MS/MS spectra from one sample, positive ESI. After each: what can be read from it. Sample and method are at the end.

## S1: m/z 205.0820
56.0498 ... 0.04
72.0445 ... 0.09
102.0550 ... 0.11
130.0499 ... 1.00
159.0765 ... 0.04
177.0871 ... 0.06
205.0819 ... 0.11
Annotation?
C7H13N2O5+; most likely C7H12N2O5 as [M+H]+. No structure assigned. Class: Carboxylic acids and derivatives. Retention time: 537 s. CE 30.
Ranked candidates for C7H12N2O5 [M+H]+: glycyl-glutamate, NCC(=O)NC(CCC(=O)O)C(=O)O (8%); Glutamylglycine, NC(CCC(=O)NCC(=O)O)C(=O)O (5%); something else (87%)
Peaks: 205.0819: C7H13N2O5+ (precursor); 177.0871: C6H13N2O4+ (loss of CO); 130.0499: C5H8NO3+ (loss of C2H5NO2); 102.0550: C4H8NO2+; 72.0445: C3H6NO+; 56.0498: C3H6N+

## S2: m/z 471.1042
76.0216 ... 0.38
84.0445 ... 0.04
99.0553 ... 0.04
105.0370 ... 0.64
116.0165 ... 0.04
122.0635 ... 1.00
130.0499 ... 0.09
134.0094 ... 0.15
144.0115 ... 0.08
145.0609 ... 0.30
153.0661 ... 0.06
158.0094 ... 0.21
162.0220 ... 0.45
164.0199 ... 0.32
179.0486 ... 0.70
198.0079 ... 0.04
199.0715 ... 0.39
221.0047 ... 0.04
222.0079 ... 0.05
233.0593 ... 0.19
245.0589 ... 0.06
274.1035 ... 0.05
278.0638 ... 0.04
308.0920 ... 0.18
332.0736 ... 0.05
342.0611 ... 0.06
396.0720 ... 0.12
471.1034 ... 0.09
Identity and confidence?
[M+H]+ of C15H26N4O7S3; a weak lead is Iberin-glutathione, C[S+]([O-])CCCN=C(S)SCC(NC(=O)CCC(N)C(=O)O)C(=O)NCC(=O)O or something close to it. Class: Carboxylic acids and derivatives. Retention time: 535 s. CE 30.
Ranked candidates for C15H26N4O7S3 [M+H]+: Iberin-glutathione, C[S+]([O-])CCCN=C(S)SCC(NC(=O)CCC(N)C(=O)O)C(=O)NCC(=O)O (38%); something else (62%)
Peaks: 471.1034: C15H27N4O7S3+ (precursor); 396.0720: C13H22N3O5S3+ (loss of C2H5NO2); 342.0611: C10H20N3O4S3+; 332.0736: C12H18N3O4S2+; 245.0589: C9H13N2O4S+; 233.0593: C8H13N2O4S+; 222.0079: C6H8NO6S+; 221.0047: C6H9N2O3S2+; 199.0715: C8H11N2O4+; 198.0079: C4H8NO6S+; 162.0220: C5H8NO3S+; 153.0661: C7H9N2O2+; 145.0609: C5H9N2O3+; 144.0115: C5H6NO2S+; 130.0499: C5H8NO3+; 122.0635: C4H12NOS+; 116.0165: C4H6NOS+; 105.0370: C4H9OS+; 99.0553: C4H7N2O+; 84.0445: C4H6NO+; 76.0216: C2H6NS+

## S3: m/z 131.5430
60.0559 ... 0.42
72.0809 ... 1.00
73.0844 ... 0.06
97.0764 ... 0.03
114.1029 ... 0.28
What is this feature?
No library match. No confident formula. The spectrum may be mixed. Retention time: 530 s. CE 30.

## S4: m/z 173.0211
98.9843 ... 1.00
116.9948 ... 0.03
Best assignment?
Tentatively Glycerol 3-phosphate, O=P(O)(O)OCC(O)CO (C3H9O6P, [M+H]+). Retention time: 530 s. CE 30.
Ranked candidates for C3H9O6P [M+H]+: Glycerol 3-phosphate, O=P(O)(O)OCC(O)CO (52%); Glycerol 2-phosphate, O=P(O)(O)OC(CO)CO (13%); something else (35%)
Peaks: 98.9843: H4O4P+ (loss of C3H6O2)

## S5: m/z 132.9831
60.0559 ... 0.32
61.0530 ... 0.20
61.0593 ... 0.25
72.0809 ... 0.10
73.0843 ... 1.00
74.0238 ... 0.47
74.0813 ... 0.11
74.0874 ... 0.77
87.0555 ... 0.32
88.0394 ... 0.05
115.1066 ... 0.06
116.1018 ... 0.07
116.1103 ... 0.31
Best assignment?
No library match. No confident formula. The spectrum may be mixed. Retention time: 530 s. CE 30.

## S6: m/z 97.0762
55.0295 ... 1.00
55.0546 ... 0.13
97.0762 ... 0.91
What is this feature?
Tentatively Pyrrolidine-1-carbonitrile, N#CN1CCCC1 (C5H8N2, [M+H]+). Retention time: 529 s. CE 30.
Ranked candidates for C5H8N2 [M+H]+: Pyrrolidine-1-carbonitrile, N#CN1CCCC1 (56%); 3-methylazetidine-1-carbonitrile, CC1CN(C#N)C1 (12%); something else (32%)
Peaks: 97.0762: C5H9N2+ (precursor); 55.0546: C4H7+ (loss of CH2N2); 55.0295: C2H3N2+ (loss of C3H6)

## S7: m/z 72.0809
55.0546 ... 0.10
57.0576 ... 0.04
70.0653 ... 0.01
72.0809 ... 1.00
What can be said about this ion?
Composition C4H10N+; not identified further. May be an in-source fragment. Retention time: 536 s. CE 30.
Peaks: 72.0809: C4H10N+ (precursor); 55.0546: C4H7+ (loss of NH3)

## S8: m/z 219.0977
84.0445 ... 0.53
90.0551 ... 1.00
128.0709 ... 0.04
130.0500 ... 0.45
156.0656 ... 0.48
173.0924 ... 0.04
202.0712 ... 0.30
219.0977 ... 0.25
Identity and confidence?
Likely gamma-glutamyl-beta-alanine, NC(CCC(=O)NCCC(=O)O)C(=O)O (C8H14N2O5, [M+H]+). Class: Carboxylic acids and derivatives. Retention time: 535 s. CE 30.
Ranked candidates for C8H14N2O5 [M+H]+: gamma-glutamyl-beta-alanine, NC(CCC(=O)NCCC(=O)O)C(=O)O (78%); CC(NC(=O)CCC(N)C(=O)O)C(=O)O (4%); something else (18%)
Peaks: 219.0977: C8H15N2O5+ (precursor); 202.0712: C8H12NO5+ (loss of NH3); 156.0656: C7H10NO3+ (loss of CH5NO2); 130.0500: C5H8NO3+ (loss of C3H7NO2); 90.0551: C3H8NO2+; 84.0445: C4H6NO+

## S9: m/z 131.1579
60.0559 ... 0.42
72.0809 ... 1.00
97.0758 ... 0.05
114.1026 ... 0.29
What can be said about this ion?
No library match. No confident formula. The spectrum may be mixed. Retention time: 532 s. CE 30.

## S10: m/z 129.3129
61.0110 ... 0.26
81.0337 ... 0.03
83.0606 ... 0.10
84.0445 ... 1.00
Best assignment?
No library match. No confident formula. Retention time: 530 s. CE 30.

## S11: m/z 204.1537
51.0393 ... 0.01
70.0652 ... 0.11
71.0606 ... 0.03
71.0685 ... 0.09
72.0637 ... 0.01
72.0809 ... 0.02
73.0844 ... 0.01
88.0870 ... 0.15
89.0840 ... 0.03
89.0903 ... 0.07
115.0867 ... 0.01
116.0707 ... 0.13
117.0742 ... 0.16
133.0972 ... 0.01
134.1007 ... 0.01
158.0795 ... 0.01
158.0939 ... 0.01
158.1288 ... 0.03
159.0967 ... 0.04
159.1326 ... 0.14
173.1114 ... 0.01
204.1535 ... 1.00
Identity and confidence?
Composition C8H19N4O2+; not identified further. The selected precursor is its M+1 isotope peak. Retention time: 537 s. CE 30.

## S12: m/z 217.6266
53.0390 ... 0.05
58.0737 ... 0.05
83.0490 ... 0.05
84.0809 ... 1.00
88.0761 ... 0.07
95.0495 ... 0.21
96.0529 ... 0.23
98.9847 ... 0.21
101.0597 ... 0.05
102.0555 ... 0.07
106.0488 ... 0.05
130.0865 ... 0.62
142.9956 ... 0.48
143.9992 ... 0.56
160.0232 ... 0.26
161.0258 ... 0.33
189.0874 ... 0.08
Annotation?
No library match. No confident formula. Retention time: 531 s. CE 30.

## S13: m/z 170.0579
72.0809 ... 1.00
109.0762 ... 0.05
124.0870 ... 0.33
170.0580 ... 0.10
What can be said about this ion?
Likely Demanyl phosphate, CN(C)CCOP(=O)(O)O (C4H12NO4P, [M+H]+). Class: Organic phosphoric acids and derivatives. Retention time: 536 s. CE 30.
Ranked candidates for C4H12NO4P [M+H]+: Demanyl phosphate, CN(C)CCOP(=O)(O)O (80%); something else (20%)
Peaks: 170.0580: C4H13NO4P+ (precursor); 72.0809: C4H10N+ (piece *CCN(C)C)

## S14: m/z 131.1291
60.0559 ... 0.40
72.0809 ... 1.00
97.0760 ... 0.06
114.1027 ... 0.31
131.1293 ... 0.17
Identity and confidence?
Tentatively Agmatine, N=C(N)NCCCCN (C5H14N4, [M+H]+). Class: Organonitrogen compounds. Retention time: 529 s. CE 30.
Ranked candidates for C5H14N4 [M+H]+: Agmatine, N=C(N)NCCCCN (58%); something else (42%)
Peaks: 131.1293: C5H15N4+ (precursor); 114.1027: C5H12N3+ (loss of NH3); 72.0809: C4H10N+ (loss of CH5N3)

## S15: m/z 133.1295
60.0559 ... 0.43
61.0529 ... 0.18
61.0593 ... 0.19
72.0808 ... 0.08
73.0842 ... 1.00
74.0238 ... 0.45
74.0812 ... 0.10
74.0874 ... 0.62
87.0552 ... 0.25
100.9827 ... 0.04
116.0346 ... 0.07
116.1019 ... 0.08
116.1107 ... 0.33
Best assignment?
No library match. No confident formula. The spectrum may be mixed. Retention time: 531 s. CE 30.

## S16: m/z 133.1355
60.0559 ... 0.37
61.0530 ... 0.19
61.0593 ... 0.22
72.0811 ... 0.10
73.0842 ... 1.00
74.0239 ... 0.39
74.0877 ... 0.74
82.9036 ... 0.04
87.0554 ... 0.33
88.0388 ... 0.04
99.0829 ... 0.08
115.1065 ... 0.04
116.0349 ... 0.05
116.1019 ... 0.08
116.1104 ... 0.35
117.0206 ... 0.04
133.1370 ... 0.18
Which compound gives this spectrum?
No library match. No confident formula. Fragments with one fitting formula: 72.0811 C4H10N+. The spectrum may be mixed. Retention time: 529 s. CE 30.

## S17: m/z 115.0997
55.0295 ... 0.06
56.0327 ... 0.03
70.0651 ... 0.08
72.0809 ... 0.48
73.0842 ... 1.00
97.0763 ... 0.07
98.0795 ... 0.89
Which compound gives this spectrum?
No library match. No confident formula. Fragments with one fitting formula: 72.0809 C4H10N+, 70.0651 C4H8N+, 55.0295 C2H3N2+. The spectrum may be mixed. Retention time: 533 s. CE 30.

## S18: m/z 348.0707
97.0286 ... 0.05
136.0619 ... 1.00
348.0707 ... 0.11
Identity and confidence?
[M+H]+ of C10H14N5O7P; probably adenosine 5'-monophosphate, Nc1ncnc2c1ncn2C1OC(COP(=O)(O)O)C(O)C1O or a near isomer. Retention time: 535 s. CE 30.
Ranked candidates for C10H14N5O7P [M+H]+: adenosine 5'-monophosphate, Nc1ncnc2c1ncn2C1OC(COP(=O)(O)O)C(O)C1O (48%); 2'-Adenylic acid, Nc1ncnc2c1ncn2C1OC(CO)C(O)C1OP(=O)(O)O (6%); 3'-AMP, Nc1ncnc2c1ncn2C1OC(CO)C(OP(=O)(O)O)C1O (4%); something else (42%)
Peaks: 348.0707: C10H15N5O7P+ (precursor); 136.0619: C5H6N5+; 97.0286: C5H5O2+

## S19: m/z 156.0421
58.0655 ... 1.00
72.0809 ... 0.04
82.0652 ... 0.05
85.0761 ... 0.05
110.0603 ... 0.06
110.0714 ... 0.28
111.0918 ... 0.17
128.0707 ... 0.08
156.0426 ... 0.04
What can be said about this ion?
Tentative composition C3H11NO4P+. This spectrum alone may not be enough to confirm it. Retention time: 537 s. CE 30.
Ranked candidates for C3H10NO4P [M+H]+: N-Methylethanolamine phosphate, CNCCOP(=O)(O)O (29%); something else (71%)
Peaks: 156.0426: C3H11NO4P+ (precursor); 58.0655: C3H8N+ (loss of H3PO4)

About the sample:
Source: Arabidopsis thaliana
Instrument: Thermo Q Exactive HF hybrid Orbitrap
Material: plant tissue
Method: HILIC amide, positive mode
Dataset: Arabidopsis Nit1 knockout metabolomics
